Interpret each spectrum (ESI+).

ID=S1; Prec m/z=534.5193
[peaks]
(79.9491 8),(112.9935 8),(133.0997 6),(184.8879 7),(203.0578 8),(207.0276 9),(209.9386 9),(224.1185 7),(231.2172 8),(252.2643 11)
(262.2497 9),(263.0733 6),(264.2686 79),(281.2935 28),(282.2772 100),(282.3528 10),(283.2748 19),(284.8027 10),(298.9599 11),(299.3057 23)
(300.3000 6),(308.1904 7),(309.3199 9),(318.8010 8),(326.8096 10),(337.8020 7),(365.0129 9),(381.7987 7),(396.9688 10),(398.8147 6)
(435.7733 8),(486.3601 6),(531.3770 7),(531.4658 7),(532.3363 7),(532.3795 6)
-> C35H68NO2+; most likely C35H69NO3 as [M+H-H2O]+. No structure assigned. This scan alone may not settle the call. RT = 13.9 min.
Assigned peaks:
- 133.0997 = C10H13+
- 264.2686 = C18H34N+
- 282.2772 = C18H36NO+

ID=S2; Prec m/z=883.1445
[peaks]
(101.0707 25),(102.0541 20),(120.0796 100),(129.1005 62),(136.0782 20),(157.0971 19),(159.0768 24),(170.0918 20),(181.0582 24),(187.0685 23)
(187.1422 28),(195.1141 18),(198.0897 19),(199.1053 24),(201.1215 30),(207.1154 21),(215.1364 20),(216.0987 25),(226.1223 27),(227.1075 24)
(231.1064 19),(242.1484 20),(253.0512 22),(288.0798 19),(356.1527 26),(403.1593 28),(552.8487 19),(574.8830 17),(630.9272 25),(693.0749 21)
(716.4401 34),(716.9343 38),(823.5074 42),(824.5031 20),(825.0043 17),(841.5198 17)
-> By mass alone: 102.0541 C4H8NO2+, 101.0707 C4H9N2O+. No formula scored well. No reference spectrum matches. RT = 7.2 min

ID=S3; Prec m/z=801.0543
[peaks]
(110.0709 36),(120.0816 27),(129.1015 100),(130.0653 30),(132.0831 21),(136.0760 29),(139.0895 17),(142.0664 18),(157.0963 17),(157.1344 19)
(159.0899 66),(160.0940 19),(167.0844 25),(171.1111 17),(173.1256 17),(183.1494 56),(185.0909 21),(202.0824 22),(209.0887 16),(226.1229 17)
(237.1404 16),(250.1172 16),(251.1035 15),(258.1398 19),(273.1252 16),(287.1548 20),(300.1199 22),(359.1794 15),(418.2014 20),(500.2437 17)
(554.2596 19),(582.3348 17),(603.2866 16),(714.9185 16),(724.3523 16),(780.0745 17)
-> By mass alone: 157.1344 C8H17N2O+, 130.0653 C9H8N+, 120.0816 C8H10N+. Commonly read as 130.0653 (indole methylene), 120.0816 (phenylalanine immonium), though other structures fit. No formula scored well. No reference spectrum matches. RT = 7.2 min

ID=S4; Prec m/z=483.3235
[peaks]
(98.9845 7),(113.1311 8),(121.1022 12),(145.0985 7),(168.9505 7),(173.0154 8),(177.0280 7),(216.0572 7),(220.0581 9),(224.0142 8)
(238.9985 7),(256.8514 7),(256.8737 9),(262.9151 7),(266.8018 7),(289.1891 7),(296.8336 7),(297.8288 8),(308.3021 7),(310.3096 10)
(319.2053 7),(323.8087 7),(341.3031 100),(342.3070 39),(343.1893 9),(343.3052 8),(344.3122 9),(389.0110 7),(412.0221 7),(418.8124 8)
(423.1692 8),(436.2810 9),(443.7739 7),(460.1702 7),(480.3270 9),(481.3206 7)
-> By mass alone: 121.1022 C9H13+, 113.1311 C8H17+. No formula scored well. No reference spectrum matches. RT = 9.5 min

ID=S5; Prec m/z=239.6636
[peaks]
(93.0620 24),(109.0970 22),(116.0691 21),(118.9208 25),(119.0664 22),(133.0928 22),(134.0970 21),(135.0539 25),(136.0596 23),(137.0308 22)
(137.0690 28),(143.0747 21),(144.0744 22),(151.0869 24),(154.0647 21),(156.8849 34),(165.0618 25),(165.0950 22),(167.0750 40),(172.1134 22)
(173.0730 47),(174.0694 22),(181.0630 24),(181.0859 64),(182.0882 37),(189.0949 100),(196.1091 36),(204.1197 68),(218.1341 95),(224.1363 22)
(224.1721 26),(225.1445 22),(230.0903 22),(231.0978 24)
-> No formula scored well. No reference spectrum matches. RT = 9.5 min

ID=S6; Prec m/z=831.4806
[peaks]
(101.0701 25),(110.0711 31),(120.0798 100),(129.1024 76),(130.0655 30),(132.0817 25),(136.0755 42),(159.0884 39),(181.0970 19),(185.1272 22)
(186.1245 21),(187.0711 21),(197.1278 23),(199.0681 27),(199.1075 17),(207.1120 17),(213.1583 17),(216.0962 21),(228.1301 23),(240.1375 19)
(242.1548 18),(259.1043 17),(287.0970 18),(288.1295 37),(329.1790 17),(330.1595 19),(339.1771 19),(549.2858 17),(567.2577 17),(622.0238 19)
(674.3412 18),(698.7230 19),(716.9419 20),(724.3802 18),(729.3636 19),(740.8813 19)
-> By mass alone: 132.0817 C9H10N+, 130.0655 C9H8N+, 101.0701 C4H9N2O+. Commonly read as 130.0655 (indole methylene), though other structures fit. No formula scored well. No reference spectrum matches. RT = 7.4 min

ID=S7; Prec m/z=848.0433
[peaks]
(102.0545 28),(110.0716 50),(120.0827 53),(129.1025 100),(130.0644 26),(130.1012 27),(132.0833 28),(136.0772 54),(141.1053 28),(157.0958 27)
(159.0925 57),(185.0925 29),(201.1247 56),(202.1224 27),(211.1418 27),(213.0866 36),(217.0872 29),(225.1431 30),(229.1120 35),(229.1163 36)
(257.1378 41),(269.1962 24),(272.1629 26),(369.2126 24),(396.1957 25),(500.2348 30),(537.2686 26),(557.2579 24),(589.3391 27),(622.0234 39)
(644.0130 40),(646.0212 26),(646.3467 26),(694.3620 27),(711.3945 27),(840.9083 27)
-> By mass alone: 130.0644 C9H8N+, 102.0545 C4H8NO2+. Commonly read as 130.0644 (indole methylene), though other structures fit. No formula scored well. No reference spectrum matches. RT = 7.3 min

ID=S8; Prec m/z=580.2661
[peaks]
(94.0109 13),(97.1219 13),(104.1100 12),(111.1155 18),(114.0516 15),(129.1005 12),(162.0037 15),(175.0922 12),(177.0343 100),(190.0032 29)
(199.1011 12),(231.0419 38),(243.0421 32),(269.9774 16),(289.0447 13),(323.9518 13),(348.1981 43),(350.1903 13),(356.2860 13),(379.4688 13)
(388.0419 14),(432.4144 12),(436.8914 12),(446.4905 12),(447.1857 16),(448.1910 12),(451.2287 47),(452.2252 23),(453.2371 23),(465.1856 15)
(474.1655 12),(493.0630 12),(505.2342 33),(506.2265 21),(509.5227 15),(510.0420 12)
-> Mass differences fit C2H5NO2 to 505.2342. By mass alone: 111.1155 C8H15+. No formula scored well. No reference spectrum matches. RT = 8.2 min

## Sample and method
Organism: Homo sapiens
Mass spectrometer: maXis
Preparation in this study: 2013 protocol into aqueous and organic fractions; UPLC-QTOF MS on a maXis instrument.
Sample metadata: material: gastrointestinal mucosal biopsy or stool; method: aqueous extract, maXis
Study: Human dataset
Repository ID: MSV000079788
